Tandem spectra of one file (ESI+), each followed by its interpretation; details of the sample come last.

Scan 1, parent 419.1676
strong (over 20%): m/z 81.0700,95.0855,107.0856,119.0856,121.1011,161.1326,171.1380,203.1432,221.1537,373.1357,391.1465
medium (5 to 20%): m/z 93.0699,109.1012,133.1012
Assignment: Tentative composition C20H28NaO8+. Another ion of the same compound would help confirm this. (p = 0.79). Retention time: 321 s.
Assigned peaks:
- 81.0700 C6H9+
- 93.0699 C7H9+
- 95.0855 C7H11+
- 107.0856 C8H11+
- 109.1012 C8H13+
- 119.0856 C9H11+
- 121.1011 C9H13+
- 161.1326 C12H17+
- 171.1380 C10H19O2+
- 203.1432 C14H19O+
- 221.1537 C14H21O2+

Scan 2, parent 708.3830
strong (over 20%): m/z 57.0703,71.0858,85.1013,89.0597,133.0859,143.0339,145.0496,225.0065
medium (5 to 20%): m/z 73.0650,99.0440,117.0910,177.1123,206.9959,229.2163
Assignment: Small ions: 145.0496 C6H9O4+, 143.0339 C6H7O4+, 117.0910 C6H13O2+, 99.0440 C5H7O2+, 89.0597 C4H9O2+, 85.1013 C6H13+, 73.0650 C4H9O+, 71.0858 C5H11+, 57.0703 C4H9+. Formula: undetermined. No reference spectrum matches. Retention time: 321 s.

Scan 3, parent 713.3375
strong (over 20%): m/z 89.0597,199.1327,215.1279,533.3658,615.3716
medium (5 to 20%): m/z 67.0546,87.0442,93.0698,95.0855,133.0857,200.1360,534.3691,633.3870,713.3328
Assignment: Candidate ion formulas, none certain: C36H57O10S2+ (score 0.60, explains 93%). Top candidate: [M+H]+ of C36H56O10S2. Assuming C36H57O10S2+: fragments: 615.3716 C36H55O6S+, 533.3658 C32H53O4S+, 215.1279 C11H19O4+, 199.1327 C11H19O3+, 95.0855 C7H11+, 93.0698 C7H9+, 87.0442 C4H7O2+, 67.0546 C5H7+. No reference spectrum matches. Retention time: 322 s.

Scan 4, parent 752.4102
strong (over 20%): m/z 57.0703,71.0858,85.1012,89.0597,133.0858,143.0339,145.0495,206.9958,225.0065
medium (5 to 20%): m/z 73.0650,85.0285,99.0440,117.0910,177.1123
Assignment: Small ions: 145.0495 C6H9O4+, 143.0339 C6H7O4+, 117.0910 C6H13O2+, 99.0440 C5H7O2+, 89.0597 C4H9O2+, 85.1012 C6H13+, 85.0285 C4H5O2+, 73.0650 C4H9O+, 71.0858 C5H11+, 57.0703 C4H9+. Formula: undetermined. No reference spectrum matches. Retention time: 323 s.

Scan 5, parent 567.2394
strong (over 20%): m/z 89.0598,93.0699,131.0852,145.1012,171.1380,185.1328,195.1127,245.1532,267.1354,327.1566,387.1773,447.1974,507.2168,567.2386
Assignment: Neutral losses: C6H12O6 to 387.1773. Small ions: 171.1380 C10H19O2+, 145.1012 C11H13+, 131.0852 C10H11+, 93.0699 C7H9+, 89.0598 C4H9O2+. Formula: undetermined. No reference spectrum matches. Retention time: 324 s.

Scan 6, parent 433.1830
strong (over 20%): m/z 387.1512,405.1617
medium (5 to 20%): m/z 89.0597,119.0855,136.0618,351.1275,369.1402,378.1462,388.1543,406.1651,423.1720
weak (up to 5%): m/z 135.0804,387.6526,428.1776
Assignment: Small ions: 136.0618 C5H6N5+, 119.0855 C9H11+, 89.0597 C4H9O2+. Formula: undetermined. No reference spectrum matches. Retention time: 325 s.

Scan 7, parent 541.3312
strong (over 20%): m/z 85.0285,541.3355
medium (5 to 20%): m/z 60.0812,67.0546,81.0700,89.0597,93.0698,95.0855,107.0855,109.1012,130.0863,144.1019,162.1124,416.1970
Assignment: Small ions: 162.1124 C7H16NO3+, 144.1019 C7H14NO2+, 130.0863 C6H12NO2+, 109.1012 C8H13+, 107.0855 C8H11+, 95.0855 C7H11+, 93.0698 C7H9+, 89.0597 C4H9O2+, 85.0285 C4H5O2+, 81.0700 C6H9+, 67.0546 C5H7+, 60.0812 C3H10N+. Candidate ion formulas, none certain: C24H49N2O11+ (score 0.34, explains 93%). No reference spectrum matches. Retention time: 325 s.

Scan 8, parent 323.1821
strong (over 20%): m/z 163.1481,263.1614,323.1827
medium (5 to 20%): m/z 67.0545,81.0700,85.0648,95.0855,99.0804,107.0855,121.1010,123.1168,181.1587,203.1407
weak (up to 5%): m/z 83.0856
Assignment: Ion C16H28NaO5+, likely [M+Na]+ of C16H28O5; structure open. (p = 0.78). Retention time: 325 s.
Assigned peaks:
- 67.0545 C5H7+
- 81.0700 C6H9+
- 83.0856 C6H11+
- 85.0648 C5H9O+
- 95.0855 C7H11+
- 99.0804 C6H11O+
- 107.0855 C8H11+
- 121.1010 C9H13+
- 123.1168 C9H15+
- 163.1481 C12H19+
- 181.1587 C12H21O+
- 203.1407 C12H20NaO+
- 263.1614 C14H24NaO3+
- 323.1827 C16H28NaO5+ (precursor)

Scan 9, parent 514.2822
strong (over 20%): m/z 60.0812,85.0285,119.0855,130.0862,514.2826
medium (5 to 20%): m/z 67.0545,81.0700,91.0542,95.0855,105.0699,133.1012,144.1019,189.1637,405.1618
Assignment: Candidate ion formulas, none certain: C26H44NO7S+ (score 0.81, explains 96%). Assuming C26H44NO7S+: fragments: 189.1637 C14H21+, 144.1019 C7H14NO2+, 130.0862 C6H12NO2+, 119.0855 C9H11+, 105.0699 C8H9+, 95.0855 C7H11+, 91.0542 C7H7+, 85.0285 C4H5O2+, 81.0700 C6H9+, 67.0545 C5H7+, 60.0812 C3H10N+. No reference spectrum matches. Retention time: 326 s.

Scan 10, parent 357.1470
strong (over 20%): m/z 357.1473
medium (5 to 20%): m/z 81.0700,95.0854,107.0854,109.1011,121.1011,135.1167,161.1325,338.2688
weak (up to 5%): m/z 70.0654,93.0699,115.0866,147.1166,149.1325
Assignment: Small ions: 161.1325 C12H17+, 149.1325 C11H17+, 147.1166 C11H15+, 135.1167 C10H15+, 121.1011 C9H13+, 115.0866 C5H11N2O+, 109.1011 C8H13+, 107.0854 C8H11+, 95.0854 C7H11+, 93.0699 C7H9+, 81.0700 C6H9+, 70.0654 C4H8N+. Candidate ion formulas, none certain: C16H25N2O5S+ (score 0.36, explains 82%); C19H22ClN4O+ (score 0.17, explains 82%). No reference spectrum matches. Retention time: 326 s.

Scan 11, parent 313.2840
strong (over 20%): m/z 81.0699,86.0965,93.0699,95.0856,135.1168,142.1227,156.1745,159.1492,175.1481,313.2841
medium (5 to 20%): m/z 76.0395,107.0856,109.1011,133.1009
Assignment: Candidate ion formulas, none certain: C18H37N2O2+ (score 0.50, explains 92%). Assuming C18H37N2O2+: peaks explained: 159.1492 C8H19N2O+, 156.1745 C10H22N+, 142.1227 C8H16NO+, 135.1168 C10H15+, 109.1011 C8H13+, 107.0856 C8H11+, 95.0856 C7H11+, 93.0699 C7H9+, 86.0965 C5H12N+, 81.0699 C6H9+, 76.0395 C2H6NO2+. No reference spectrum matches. Retention time: 326 s.

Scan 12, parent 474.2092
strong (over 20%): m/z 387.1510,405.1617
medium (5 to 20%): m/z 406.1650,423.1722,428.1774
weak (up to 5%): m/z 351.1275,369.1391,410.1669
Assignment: Candidate ion formulas, none certain: C18H37NO11P+ (score 0.16, explains 73%). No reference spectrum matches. Retention time: 327 s.

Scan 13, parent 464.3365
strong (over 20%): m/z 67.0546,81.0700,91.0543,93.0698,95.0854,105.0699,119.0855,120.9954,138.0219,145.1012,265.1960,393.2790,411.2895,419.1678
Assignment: Tentative composition C27H46NO5+. (p = 0.83). Retention time: 327 s.
Assigned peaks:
- 67.0546 C5H7+
- 81.0700 C6H9+
- 91.0543 C7H7+
- 93.0698 C7H9+
- 95.0854 C7H11+
- 105.0699 C8H9+
- 119.0855 C9H11+
- 145.1012 C11H13+
- 393.2790 C27H37O2+
- 411.2895 C27H39O3+

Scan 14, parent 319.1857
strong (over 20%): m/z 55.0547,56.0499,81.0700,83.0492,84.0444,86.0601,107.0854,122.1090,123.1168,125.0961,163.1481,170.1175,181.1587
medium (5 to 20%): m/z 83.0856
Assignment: Ion C14H27N2O6+, likely [M+NH4]+ of C14H23NO6; structure open. Another ion of the same compound would help confirm this. (p = 0.86). Retention time: 327 s.
Assigned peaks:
- 55.0547 C4H7+
- 56.0499 C3H6N+
- 81.0700 C6H9+
- 83.0492 C5H7O+
- 83.0856 C6H11+
- 84.0444 C4H6NO+
- 86.0601 C4H8NO+
- 107.0854 C8H11+
- 123.1168 C9H15+
- 125.0961 C8H13O+
- 163.1481 C12H19+
- 170.1175 C9H16NO2+
- 181.1587 C12H21O+

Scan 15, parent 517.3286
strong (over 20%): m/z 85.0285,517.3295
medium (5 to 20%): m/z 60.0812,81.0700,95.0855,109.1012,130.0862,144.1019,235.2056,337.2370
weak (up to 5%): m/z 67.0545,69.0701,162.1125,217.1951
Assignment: Small ions: 144.1019 C7H14NO2+, 130.0862 C6H12NO2+, 109.1012 C8H13+, 95.0855 C7H11+, 85.0285 C4H5O2+, 81.0700 C6H9+, 60.0812 C3H10N+. Candidate ion formulas, none certain: C26H49N2O6S+ (score 0.13, explains 100%). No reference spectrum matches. Retention time: 328 s.

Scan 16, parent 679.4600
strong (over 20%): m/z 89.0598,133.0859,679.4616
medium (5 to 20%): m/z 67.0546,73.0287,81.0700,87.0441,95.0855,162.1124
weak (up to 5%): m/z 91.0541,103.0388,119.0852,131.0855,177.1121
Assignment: [M+Na]+ of C33H68O12; best candidate, uncertain: PPG (11), CC(O)COC(C)COC(C)COC(C)COC(C)COC(C)COC(C)COC(C)COC(C)COC(C)COC(C)CO. Another ion of the same compound would help confirm this. (p = 0.58). Retention time: 329 s.
Assigned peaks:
- 67.0546 C5H7+
- 73.0287 C3H5O2+
- 81.0700 C6H9+
- 87.0441 C4H7O2+
- 89.0598 C4H9O2+
- 91.0541 C7H7+
- 95.0855 C7H11+
- 103.0388 C4H7O3+
- 119.0852 C9H11+
- 131.0855 C10H11+
- 177.1121 C8H17O4+
- 679.4616 C33H68NaO12+ (precursor)

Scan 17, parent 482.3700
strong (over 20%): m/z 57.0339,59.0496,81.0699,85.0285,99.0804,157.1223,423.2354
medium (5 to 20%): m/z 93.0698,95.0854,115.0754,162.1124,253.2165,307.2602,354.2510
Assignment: Ion C24H52NO8+, likely [M+NH4]+ of C24H48O8; structure open. (p = 0.84). Retention time: 330 s.
Assigned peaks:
- 57.0339 C3H5O+
- 59.0496 C3H7O+
- 81.0699 C6H9+
- 85.0285 C4H5O2+
- 93.0698 C7H9+
- 95.0854 C7H11+
- 99.0804 C6H11O+
- 115.0754 C6H11O2+
- 157.1223 C9H17O2+
- 162.1124 C7H16NO3+
- 253.2165 C16H29O2+
Possible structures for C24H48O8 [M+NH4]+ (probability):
- 10% C=CCOCC(C)OCC(C)OCC(C)OCC(C)OCC(C)OCC(C)OCC(C)O (in silico)
- 8% 1,5,9,13,17,21,25,29-octaoxacyclodotriacontane, C1COCCCOCCCOCCCOCCCOCCCOCCCOCCCOC1
- 82% none of these

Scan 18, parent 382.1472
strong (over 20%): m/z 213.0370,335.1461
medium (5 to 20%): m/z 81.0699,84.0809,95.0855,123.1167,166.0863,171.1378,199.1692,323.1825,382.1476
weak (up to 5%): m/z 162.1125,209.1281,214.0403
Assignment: Small ions: 171.1378 C10H19O2+, 166.0863 C9H12NO2+, 123.1167 C9H15+, 95.0855 C7H11+, 84.0809 C5H10N+, 81.0699 C6H9+. Candidate ion formulas, none certain: C22H24NO3S+ (score 0.31, explains 89%); C16H25NNaO8+ (score 0.13, explains 89%). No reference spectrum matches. Retention time: 331 s.

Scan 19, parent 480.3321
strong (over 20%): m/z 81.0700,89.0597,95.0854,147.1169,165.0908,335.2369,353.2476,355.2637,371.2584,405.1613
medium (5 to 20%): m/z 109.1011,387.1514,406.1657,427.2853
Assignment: Tentative composition C27H46NO6+. This scan alone may not settle the call. (p = 0.71). Retention time: 331 s.
Assigned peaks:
- 81.0700 C6H9+
- 95.0854 C7H11+
- 109.1011 C8H13+
- 147.1169 C11H15+
- 165.0908 C10H13O2+
- 335.2369 C24H31O+
- 353.2476 C24H33O2+
- 355.2637 C24H35O2+
- 371.2584 C24H35O3+
- 427.2853 C27H39O4+

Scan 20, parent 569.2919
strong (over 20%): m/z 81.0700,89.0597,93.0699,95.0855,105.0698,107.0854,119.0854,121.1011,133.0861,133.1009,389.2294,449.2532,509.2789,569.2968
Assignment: Neutral losses: C6H12O6 to 389.2294. Small ions: 121.1011 C9H13+, 119.0854 C9H11+, 107.0854 C8H11+, 105.0698 C8H9+, 95.0855 C7H11+, 93.0699 C7H9+, 89.0597 C4H9O2+, 81.0700 C6H9+. Formula: undetermined. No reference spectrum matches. Retention time: 332 s.

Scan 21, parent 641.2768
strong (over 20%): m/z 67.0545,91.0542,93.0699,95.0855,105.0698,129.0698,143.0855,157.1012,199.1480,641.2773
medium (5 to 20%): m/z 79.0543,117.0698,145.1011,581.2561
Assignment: Neutral losses: C2H4O2 to 581.2561. Small ions: 157.1012 C12H13+, 145.1011 C11H13+, 143.0855 C11H11+, 129.0698 C10H9+, 117.0698 C9H9+, 105.0698 C8H9+, 95.0855 C7H11+, 93.0699 C7H9+, 91.0542 C7H7+, 79.0543 C6H7+, 67.0545 C5H7+. Candidate ion formulas, none certain: C26H45N2O16+ (score 0.20, explains 100%); C29H46NaO14+ (score 0.13, explains 100%); C24H50O17P+ (score 0.10, explains 100%). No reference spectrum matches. Retention time: 332 s.

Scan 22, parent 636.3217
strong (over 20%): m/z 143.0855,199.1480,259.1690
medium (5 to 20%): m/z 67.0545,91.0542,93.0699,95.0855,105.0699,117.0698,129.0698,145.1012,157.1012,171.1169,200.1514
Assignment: Candidate ion formulas, none certain: C29H50NO14+ (score 0.83, explains 96%). Top candidate: [M+NH4]+ of C29H46O14. Assuming C29H50NO14+: assigned ions: 259.1690 C17H23O2+, 199.1480 C15H19+, 171.1169 C13H15+, 157.1012 C12H13+, 145.1012 C11H13+, 143.0855 C11H11+, 129.0698 C10H9+, 117.0698 C9H9+, 105.0699 C8H9+, 95.0855 C7H11+, 93.0699 C7H9+, 91.0542 C7H7+, 67.0545 C5H7+. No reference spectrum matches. Retention time: 333 s.

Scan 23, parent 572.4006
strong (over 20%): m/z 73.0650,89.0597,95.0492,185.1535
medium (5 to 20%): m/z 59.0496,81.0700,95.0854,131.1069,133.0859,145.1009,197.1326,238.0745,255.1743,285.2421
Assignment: [M+NH4]+ of C27H54O11; best candidate, uncertain: CCCCCCCCC(=O)OCCOCCOCCOCCOCCOCCOCCOCCOCCO. Class: Fatty Acyls. (p = 0.60). Retention time: 334 s.
Assigned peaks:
- 59.0496 C3H7O+
- 73.0650 C4H9O+
- 81.0700 C6H9+
- 89.0597 C4H9O2+
- 95.0492 C6H7O+
- 95.0854 C7H11+
- 131.1069 C7H15O2+
- 145.1009 C11H13+
- 185.1535 C11H21O2+
- 197.1326 C15H17+
- 255.1743 C18H23O+
- 285.2421 C17H33O3+
Possible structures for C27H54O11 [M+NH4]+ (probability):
- 60% CCCCCCCCC(=O)OCCOCCOCCOCCOCCOCCOCCOCCOCCO
- 40% none of these

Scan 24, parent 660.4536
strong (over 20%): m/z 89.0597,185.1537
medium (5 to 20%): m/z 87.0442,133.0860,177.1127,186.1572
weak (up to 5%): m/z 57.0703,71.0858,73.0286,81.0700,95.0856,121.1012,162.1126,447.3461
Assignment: [M+NH4]+ of C31H62O13, probably CCCCCCCCC(=O)OCCOCCOCCOCCOCCOCCOCCOCCOCCOCCOCCO. Class: Fatty Acyls. (p = 0.70). Retention time: 335 s.
Assigned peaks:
- 73.0286 C3H5O2+
- 81.0700 C6H9+
- 87.0442 C4H7O2+
- 89.0597 C4H9O2+ from *CCOCCO
- 95.0856 C7H11+
- 177.1127 C8H17O4+ from *CCOCCOCCOCCO
- 185.1537 C11H21O2+ from *CCOC(=O)CCCCCCCC
Possible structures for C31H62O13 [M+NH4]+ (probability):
- 70% CCCCCCCCC(=O)OCCOCCOCCOCCOCCOCCOCCOCCOCCOCCOCCO
- 30% none of these

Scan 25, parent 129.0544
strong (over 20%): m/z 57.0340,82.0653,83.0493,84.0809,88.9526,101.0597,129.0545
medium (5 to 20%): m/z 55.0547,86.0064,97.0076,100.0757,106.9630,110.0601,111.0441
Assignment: Neutral losses: H2O to 111.0441, CO to 101.0597, CH2O2 to 83.0493, C2H2O3 to 55.0547. Small ions: 111.0441 C6H7O2+, 101.0597 C5H9O2+, 83.0493 C5H7O+, 57.0340 C3H5O+, 55.0547 C4H7+. Formula: undetermined. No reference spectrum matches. Retention time: 335 s.

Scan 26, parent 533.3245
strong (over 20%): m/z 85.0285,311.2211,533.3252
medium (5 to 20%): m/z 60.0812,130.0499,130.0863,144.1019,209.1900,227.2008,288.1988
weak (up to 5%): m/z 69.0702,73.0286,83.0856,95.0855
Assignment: Ion C26H49N2O7S+, likely [M+H]+ of C26H48N2O7S; structure open. (p = 0.71). Retention time: 335 s.
Assigned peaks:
- 60.0812 C3H10N+
- 83.0856 C6H11+
- 85.0285 C4H5O2+
- 130.0499 C5H8NO3+
- 130.0863 C6H12NO2+
- 144.1019 C7H14NO2+
- 209.1900 C14H25O+
- 227.2008 C14H27O2+
- 288.1988 C15H30NO2S+
- 311.2211 C18H31O4+
- 533.3252 C26H49N2O7S+ (precursor)

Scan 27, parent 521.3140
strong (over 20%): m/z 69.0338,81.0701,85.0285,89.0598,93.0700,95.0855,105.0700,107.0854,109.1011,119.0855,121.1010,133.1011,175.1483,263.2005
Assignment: Tentative composition C25H46NO10+. The selected precursor is its M+1 isotope peak. (p = 0.53). Retention time: 335 s.

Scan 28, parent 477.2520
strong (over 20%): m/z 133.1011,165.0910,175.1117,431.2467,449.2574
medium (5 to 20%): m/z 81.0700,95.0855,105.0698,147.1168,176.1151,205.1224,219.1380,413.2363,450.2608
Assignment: Neutral losses: CO to 449.2574, CH2O2 to 431.2467, CH2O2 + H2O to 413.2363. Small ions: 165.0910 C10H13O2+, 147.1168 C11H15+, 105.0698 C8H9+, 95.0855 C7H11+, 81.0700 C6H9+. Candidate ion formulas, none certain: C24H37N4O4S+ (score 0.36, explains 93%). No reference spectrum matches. Retention time: 336 s.

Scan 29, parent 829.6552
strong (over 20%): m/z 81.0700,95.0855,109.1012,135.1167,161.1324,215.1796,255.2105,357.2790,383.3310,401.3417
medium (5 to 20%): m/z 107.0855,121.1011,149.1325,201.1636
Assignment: Small ions: 161.1324 C12H17+, 149.1325 C11H17+, 135.1167 C10H15+, 121.1011 C9H13+, 109.1012 C8H13+, 107.0855 C8H11+, 95.0855 C7H11+, 81.0700 C6H9+. Formula: undetermined. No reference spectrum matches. Retention time: 336 s.

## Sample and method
Organism or sample type: Homo sapiens
Instrument: Q Exactive
Study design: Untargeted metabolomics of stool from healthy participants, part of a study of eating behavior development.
Sample: extract: ethanol-water (9:1); material: stool; clinical group: healthy; method: C18 RP-UHPLC, Q Exactive, positive mode
Title: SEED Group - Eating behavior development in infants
